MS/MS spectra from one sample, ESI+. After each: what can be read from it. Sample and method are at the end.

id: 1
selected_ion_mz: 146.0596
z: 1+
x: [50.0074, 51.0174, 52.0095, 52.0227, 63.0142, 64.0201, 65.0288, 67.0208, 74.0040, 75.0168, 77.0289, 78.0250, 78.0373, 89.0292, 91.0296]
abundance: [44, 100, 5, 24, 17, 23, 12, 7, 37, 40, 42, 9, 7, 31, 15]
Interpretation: Ion formula C9H8NO+; adduct and structure open. Some main peaks are unassigned, so the spectrum may be mixed. Elutes at 1.1 min.

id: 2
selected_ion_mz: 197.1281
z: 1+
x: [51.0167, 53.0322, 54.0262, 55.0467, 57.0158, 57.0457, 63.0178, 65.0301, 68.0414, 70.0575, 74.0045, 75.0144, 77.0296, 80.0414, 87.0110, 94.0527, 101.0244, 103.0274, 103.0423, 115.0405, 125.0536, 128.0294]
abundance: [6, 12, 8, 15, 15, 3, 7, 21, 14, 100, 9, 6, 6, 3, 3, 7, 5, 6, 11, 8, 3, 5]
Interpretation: Best ion formula, uncertain: C10H17N2O2+. A better scan would help confirm this. Some main peaks are unassigned, so the spectrum may be mixed. Elutes at 1.0 min.

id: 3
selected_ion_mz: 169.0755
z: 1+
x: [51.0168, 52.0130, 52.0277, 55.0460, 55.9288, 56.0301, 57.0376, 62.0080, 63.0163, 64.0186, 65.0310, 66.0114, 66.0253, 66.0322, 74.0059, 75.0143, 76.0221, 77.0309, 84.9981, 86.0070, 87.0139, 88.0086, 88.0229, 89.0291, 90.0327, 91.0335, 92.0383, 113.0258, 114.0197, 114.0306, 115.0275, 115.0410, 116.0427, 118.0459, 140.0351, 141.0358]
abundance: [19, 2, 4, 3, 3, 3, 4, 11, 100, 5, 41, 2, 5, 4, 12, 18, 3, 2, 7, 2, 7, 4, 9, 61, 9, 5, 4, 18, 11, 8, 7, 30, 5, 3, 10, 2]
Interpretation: Ion formula C11H9N2+; adduct and structure open. A better scan would help confirm this. Some main peaks are unassigned, so the spectrum may be mixed. Elutes at 1.0 min.

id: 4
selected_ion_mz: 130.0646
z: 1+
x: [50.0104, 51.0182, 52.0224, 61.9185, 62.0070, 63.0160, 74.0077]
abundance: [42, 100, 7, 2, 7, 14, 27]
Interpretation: Best ion formula, uncertain: C9H8N+. Some main peaks are unassigned, so the spectrum may be mixed. Elutes at 1.0 min.

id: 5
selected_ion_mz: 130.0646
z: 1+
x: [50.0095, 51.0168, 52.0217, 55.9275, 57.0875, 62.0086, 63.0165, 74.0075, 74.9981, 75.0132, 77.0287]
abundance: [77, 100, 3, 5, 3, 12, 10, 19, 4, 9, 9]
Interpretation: Best ion formula, uncertain: C9H8N+. Some main peaks are unassigned, so the spectrum may be mixed. Elutes at 1.0 min.

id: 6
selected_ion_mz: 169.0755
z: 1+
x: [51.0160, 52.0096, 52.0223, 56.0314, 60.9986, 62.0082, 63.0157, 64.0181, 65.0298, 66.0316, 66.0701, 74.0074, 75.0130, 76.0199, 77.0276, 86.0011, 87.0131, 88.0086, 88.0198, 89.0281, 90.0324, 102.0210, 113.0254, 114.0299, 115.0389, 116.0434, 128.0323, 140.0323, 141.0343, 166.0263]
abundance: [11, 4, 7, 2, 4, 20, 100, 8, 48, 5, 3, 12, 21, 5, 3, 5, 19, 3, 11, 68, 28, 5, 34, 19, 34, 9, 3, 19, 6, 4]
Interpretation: Ion formula C11H9N2+; adduct and structure open. A better scan would help confirm this. Some main peaks are unassigned, so the spectrum may be mixed. Elutes at 1.0 min.

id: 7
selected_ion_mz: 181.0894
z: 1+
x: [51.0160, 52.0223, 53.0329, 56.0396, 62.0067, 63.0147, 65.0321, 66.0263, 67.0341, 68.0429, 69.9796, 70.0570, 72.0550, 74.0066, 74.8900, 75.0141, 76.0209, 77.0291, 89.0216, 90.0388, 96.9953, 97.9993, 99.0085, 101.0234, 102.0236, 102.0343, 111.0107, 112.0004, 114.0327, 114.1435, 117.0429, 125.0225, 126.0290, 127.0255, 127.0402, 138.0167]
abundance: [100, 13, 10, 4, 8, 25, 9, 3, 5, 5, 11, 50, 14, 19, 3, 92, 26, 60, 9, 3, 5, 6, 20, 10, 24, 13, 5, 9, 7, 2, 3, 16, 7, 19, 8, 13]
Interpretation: Fragments with one fitting formula: 102.0343 C7H4N+. Elutes at 1.0 min.

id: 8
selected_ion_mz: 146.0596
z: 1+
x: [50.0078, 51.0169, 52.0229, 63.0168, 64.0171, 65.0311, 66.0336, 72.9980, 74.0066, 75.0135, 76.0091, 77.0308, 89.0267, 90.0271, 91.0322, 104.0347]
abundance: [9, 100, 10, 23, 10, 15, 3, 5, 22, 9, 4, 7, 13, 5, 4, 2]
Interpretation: Ion formula C9H8NO+; adduct and structure open. Some main peaks are unassigned, so the spectrum may be mixed. Elutes at 1.1 min.

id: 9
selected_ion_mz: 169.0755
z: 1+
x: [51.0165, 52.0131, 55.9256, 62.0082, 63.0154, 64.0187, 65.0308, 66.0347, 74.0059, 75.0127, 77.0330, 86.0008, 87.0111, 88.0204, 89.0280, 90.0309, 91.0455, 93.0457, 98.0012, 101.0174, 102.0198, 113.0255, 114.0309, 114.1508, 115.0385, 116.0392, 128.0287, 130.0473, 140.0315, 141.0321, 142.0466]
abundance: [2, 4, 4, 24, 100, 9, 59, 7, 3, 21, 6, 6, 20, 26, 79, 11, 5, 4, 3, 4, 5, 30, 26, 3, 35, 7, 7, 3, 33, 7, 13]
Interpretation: Ion formula C11H9N2+; adduct and structure open. A better scan would help confirm this. Some main peaks are unassigned, so the spectrum may be mixed. Elutes at 1.1 min.

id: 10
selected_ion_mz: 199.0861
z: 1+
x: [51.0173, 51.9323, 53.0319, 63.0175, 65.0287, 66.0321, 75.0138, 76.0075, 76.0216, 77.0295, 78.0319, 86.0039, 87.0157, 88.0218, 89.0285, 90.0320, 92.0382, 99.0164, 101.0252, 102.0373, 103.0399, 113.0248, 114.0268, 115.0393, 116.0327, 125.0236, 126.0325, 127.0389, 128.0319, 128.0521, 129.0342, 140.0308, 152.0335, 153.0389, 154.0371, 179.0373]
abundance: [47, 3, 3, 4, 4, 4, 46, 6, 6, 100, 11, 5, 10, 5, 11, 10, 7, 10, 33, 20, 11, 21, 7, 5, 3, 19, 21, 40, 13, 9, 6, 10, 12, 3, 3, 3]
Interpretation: Ion formula C12H11N2O+; adduct and structure open. A better scan would help confirm this. Some main peaks are unassigned, so the spectrum may be mixed. Elutes at 1.0 min.

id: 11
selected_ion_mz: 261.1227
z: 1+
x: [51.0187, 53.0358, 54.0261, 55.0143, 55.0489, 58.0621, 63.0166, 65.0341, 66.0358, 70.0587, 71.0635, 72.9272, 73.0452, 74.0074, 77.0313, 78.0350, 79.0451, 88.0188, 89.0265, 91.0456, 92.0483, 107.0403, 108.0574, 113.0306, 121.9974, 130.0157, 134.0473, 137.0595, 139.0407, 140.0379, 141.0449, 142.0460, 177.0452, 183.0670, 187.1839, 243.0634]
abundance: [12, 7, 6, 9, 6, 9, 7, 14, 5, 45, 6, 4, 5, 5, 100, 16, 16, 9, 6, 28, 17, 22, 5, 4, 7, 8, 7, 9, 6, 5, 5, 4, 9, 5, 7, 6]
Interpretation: Best ion formula, uncertain: C14H17N2O3+. A better scan would help confirm this. Some main peaks are unassigned, so the spectrum may be mixed. Elutes at 1.0 min.

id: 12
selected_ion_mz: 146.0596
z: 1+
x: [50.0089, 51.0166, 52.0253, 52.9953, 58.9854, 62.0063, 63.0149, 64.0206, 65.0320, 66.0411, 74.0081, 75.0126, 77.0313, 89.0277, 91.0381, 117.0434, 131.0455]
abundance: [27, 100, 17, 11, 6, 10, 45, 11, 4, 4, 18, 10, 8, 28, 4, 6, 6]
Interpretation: Ion formula C9H8NO+; adduct and structure open. Some main peaks are unassigned, so the spectrum may be mixed. Elutes at 1.1 min.

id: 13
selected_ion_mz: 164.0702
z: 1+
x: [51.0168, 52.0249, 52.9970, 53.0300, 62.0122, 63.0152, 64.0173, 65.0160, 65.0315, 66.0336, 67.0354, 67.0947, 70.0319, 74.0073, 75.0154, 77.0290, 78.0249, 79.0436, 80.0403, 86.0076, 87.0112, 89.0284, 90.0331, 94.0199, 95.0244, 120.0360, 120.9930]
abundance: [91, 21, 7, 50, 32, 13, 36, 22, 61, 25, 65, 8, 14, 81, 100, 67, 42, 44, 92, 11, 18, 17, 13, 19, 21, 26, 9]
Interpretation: Best ion formula, uncertain: C9H10NO2+. A better scan would help confirm this. Some main peaks are unassigned, so the spectrum may be mixed. Elutes at 1.1 min.

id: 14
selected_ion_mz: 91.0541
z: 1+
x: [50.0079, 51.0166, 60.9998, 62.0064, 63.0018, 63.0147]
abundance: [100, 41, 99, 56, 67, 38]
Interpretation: Best ion formula, uncertain: C7H7+. A better scan would help confirm this. Some main peaks are unassigned, so the spectrum may be mixed. Elutes at 1.1 min.

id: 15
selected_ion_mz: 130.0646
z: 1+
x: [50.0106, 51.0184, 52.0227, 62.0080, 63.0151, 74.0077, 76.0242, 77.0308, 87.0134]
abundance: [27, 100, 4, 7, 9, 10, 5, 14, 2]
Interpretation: Best ion formula, uncertain: C9H8N+. Some main peaks are unassigned, so the spectrum may be mixed. Elutes at 1.0 min.

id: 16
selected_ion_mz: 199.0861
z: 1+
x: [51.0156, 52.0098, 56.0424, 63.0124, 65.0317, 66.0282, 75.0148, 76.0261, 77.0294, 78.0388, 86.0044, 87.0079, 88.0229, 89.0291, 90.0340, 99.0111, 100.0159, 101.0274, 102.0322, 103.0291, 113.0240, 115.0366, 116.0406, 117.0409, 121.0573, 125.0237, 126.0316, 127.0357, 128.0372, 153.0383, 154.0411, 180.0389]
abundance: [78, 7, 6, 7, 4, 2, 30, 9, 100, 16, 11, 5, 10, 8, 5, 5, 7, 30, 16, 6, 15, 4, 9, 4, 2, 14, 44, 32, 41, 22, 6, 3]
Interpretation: Ion formula C12H11N2O+; adduct and structure open. A better scan would help confirm this. Some main peaks are unassigned, so the spectrum may be mixed. Elutes at 1.0 min.

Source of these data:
Sample origin: Antarctic bacteria
Instrument: Agilent QTOF
Preparation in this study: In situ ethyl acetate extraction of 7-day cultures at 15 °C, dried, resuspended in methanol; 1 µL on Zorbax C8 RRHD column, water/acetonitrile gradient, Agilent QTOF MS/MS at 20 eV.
Sample: treatment: sodium nitroprusside (SNP); medium: M2
Project: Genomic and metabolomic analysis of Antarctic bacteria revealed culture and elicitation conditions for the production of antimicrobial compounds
Tags: Metabolome, Antarctic, Bacteria
MassIVE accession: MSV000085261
